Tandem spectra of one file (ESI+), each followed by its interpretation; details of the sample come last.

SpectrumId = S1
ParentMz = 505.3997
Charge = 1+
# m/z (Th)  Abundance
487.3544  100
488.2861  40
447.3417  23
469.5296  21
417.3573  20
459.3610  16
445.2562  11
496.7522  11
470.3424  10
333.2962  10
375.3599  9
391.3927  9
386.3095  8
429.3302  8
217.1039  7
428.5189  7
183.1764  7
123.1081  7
Tentative composition C30H53N2O4+. This scan alone may not settle the call. It comes off at 15.8 min.

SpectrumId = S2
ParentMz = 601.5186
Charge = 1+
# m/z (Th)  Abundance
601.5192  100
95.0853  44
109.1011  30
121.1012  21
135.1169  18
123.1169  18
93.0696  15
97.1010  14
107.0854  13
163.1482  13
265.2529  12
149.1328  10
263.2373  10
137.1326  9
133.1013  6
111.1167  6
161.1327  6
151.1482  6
Ion C39H69O4+, likely [M+H-H2O]+ of C39H70O5; structure open. Confidence 0.83. It comes off at 15.8 min.
Assigned peaks: 93.0696 = C7H9+; 95.0853 = C7H11+; 97.1010 = C7H13+; 107.0854 = C8H11+; 109.1011 = C8H13+; 111.1167 = C8H15+; 121.1012 = C9H13+; 123.1169 = C9H15+; 133.1013 = C10H13+; 135.1169 = C10H15+; 137.1326 = C10H17+; 149.1328 = C11H17+; 151.1482 = C11H19+; 161.1327 = C12H17+; 163.1482 = C12H19+; 263.2373 = C18H31O+; 265.2529 = C18H33O+; 601.5192 = C39H69O4+ precursor

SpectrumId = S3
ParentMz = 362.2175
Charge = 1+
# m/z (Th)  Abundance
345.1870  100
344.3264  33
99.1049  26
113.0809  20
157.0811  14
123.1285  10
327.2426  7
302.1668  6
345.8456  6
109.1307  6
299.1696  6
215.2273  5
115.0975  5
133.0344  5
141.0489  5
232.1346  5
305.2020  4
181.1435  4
The ion is C17H32NO7+. This scan alone may not settle the call. It comes off at 15.9 min.

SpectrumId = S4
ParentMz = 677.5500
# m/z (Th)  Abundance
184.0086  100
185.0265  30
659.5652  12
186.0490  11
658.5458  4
Tentative composition C37H76N2O6P+. What was isolated is the M+2 isotope of that ion. It comes off at 16.0 min.

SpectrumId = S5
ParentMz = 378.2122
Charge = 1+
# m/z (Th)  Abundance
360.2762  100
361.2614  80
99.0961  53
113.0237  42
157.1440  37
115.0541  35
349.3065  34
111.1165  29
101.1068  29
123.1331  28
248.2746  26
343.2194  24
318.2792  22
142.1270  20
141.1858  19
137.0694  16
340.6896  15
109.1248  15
Tentative composition C17H32NO8+. This scan alone may not settle the call. It comes off at 16.1 min.

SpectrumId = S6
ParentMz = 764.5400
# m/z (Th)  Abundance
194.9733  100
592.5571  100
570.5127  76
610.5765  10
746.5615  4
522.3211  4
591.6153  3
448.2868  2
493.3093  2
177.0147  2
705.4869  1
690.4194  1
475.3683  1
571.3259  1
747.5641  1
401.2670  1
Tentative composition C40H79NO10P+. This scan alone may not settle the call. Confidence 0.67. It comes off at 16.1 min.
Assigned peaks: 610.5765 = C38H76NO4+

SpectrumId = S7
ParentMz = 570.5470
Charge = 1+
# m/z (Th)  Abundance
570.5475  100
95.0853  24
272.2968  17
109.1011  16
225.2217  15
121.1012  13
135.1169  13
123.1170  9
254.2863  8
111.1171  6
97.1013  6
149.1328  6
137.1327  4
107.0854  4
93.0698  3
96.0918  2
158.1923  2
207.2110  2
Small ions: 149.1328 C11H17+, 137.1327 C10H17+, 135.1169 C10H15+, 123.1170 C9H15+, 121.1012 C9H13+, 111.1171 C8H15+, 109.1011 C8H13+, 107.0854 C8H11+, 97.1013 C7H13+, 95.0853 C7H11+, 93.0698 C7H9+. It comes off at 16.1 min.

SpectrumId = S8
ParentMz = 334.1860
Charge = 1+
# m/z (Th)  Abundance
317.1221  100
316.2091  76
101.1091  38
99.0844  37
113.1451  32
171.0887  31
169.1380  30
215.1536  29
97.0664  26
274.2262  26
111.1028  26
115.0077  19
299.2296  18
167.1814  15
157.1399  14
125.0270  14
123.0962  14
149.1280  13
Small ions: 149.1280 C6H17N2O2+. It comes off at 16.3 min.

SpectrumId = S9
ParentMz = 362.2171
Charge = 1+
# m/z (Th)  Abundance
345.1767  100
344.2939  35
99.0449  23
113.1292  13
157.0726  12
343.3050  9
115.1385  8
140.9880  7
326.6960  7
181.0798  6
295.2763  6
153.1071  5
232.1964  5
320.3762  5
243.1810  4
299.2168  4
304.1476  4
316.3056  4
The ion is C17H32NO7+. This scan alone may not settle the call. It comes off at 16.3 min.

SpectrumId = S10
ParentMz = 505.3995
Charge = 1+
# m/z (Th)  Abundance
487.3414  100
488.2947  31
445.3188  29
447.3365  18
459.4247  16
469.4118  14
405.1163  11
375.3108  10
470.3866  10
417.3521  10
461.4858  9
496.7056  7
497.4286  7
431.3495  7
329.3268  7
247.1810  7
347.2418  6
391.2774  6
Tentative composition C30H53N2O4+. This scan alone may not settle the call. It comes off at 16.3 min.

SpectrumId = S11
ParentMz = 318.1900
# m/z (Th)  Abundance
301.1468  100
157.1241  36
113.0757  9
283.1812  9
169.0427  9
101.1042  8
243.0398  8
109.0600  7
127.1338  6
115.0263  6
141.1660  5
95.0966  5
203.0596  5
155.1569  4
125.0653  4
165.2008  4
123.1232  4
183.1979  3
The ion is C15H28NO6+. This scan alone may not settle the call. Much of the strong signal is not assigned to this ion. It comes off at 16.4 min.

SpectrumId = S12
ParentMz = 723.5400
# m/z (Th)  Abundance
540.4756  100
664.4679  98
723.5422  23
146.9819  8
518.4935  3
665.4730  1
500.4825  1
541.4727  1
A weak lead: SM 34:2;O2, C39H77N2O6P, [M+Na]+. Confidence 0.55. It comes off at 16.4 min.
Assigned peaks: 146.9819 = C2H5NaO4P+; 664.4679 = C36H68NNaO6P+; 723.5422 = C39H77N2NaO6P+ precursor

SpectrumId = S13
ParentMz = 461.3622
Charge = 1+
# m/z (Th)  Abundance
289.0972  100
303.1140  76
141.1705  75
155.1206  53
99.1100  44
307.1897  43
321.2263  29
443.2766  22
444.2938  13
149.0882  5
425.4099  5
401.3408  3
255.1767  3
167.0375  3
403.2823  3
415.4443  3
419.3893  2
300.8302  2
Tentative composition C29H49O4+. This scan alone may not settle the call. Much of the strong signal is not assigned to this ion. It comes off at 16.4 min.

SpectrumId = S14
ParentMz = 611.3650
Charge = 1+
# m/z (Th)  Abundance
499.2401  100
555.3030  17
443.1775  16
Tentative composition C40H52O3P+. Confidence 0.66. It comes off at 16.6 min.
Possible structures for C40H51O3P [M+H]+ (probability): CC(C)(C)c1ccc(OP(Oc2ccc(-c3ccccc3)cc2)Oc2ccc(C(C)(C)C)cc2C(C)(C)C)c(C(C)(C)C)c1 (in silico), p=10%; something else, p=90%
Assigned peaks: 443.1775 = C28H28O3P+; 499.2401 = C32H36O3P+; 555.3030 = C36H44O3P+

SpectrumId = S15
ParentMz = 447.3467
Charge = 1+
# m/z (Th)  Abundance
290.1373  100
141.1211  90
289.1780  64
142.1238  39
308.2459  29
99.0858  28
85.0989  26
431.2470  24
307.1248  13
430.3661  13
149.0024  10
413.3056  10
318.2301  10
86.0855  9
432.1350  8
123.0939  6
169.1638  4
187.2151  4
Tentative composition C28H47O4+. Much of the strong signal is not assigned to this ion. It comes off at 16.7 min.

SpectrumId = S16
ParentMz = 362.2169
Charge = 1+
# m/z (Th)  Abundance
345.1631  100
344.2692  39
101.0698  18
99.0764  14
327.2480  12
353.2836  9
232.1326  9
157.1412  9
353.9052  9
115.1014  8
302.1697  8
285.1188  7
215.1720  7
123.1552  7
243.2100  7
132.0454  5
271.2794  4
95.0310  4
The ion is C17H32NO7+. This scan alone may not settle the call. It comes off at 16.7 min.

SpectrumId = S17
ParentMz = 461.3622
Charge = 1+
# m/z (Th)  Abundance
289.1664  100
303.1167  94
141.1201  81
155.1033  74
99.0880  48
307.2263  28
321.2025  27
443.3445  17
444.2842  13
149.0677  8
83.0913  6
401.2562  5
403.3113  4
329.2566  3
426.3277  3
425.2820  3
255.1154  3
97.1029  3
Tentative composition C29H49O4+. This scan alone may not settle the call. Much of the strong signal is not assigned to this ion. It comes off at 16.8 min.

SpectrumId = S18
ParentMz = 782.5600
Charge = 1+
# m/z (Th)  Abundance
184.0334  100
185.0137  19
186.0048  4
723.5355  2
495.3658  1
Tentative composition C44H79NO8P+. What was isolated is the M+2 isotope of that ion. It comes off at 16.9 min.

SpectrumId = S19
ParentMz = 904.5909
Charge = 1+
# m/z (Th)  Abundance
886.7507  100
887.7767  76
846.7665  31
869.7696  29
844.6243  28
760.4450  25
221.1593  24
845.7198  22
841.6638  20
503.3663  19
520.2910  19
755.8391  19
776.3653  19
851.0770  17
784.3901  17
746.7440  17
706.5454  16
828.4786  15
Tentative composition C47H87NO13P+. This scan alone may not settle the call. Much of the strong signal is not assigned to this ion. It comes off at 17.2 min.

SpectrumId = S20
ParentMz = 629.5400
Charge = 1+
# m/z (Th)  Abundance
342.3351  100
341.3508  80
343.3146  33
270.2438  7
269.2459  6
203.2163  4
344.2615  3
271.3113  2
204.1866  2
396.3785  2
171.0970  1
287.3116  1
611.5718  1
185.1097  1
Tentative composition C41H71O4+. What was isolated is the M+2 isotope of that ion. It comes off at 17.2 min.

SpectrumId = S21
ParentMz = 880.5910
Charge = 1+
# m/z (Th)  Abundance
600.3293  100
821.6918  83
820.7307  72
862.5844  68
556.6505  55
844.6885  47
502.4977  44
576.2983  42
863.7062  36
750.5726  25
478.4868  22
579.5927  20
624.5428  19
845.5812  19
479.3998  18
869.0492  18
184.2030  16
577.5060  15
Tentative composition C45H87NO13P+. This scan alone may not settle the call. It comes off at 17.4 min.

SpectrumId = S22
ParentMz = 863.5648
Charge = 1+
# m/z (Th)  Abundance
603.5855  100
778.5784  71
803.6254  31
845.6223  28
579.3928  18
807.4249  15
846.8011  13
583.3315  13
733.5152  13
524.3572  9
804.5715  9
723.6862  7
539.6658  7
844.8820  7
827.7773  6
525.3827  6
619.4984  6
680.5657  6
Tentative composition C45H84O13P+. This scan alone may not settle the call. It comes off at 17.4 min.

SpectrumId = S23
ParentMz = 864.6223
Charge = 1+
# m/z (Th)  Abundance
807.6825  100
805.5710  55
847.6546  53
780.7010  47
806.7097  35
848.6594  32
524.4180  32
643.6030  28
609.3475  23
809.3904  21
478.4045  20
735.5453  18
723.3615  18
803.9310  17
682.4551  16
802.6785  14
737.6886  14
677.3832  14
Tentative composition C46H90NO11S+. This scan alone may not settle the call. Much of the strong signal is not assigned to this ion. It comes off at 17.5 min.

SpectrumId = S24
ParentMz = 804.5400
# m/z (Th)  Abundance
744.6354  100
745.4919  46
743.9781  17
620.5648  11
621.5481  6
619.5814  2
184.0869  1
Tentative composition C44H78NNaO8P+. What was isolated is the M+2 isotope of that ion. It comes off at 17.5 min.

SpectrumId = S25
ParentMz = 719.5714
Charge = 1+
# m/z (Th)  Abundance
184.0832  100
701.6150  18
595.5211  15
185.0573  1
Tentative composition C39H80N2O7P+. This scan alone may not settle the call. It comes off at 17.5 min.

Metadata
Mass spectrometer: LTQ Velos ETD
Method: LC-MS/MS lipidomics positive mode
Run type: pooled QC
Dataset: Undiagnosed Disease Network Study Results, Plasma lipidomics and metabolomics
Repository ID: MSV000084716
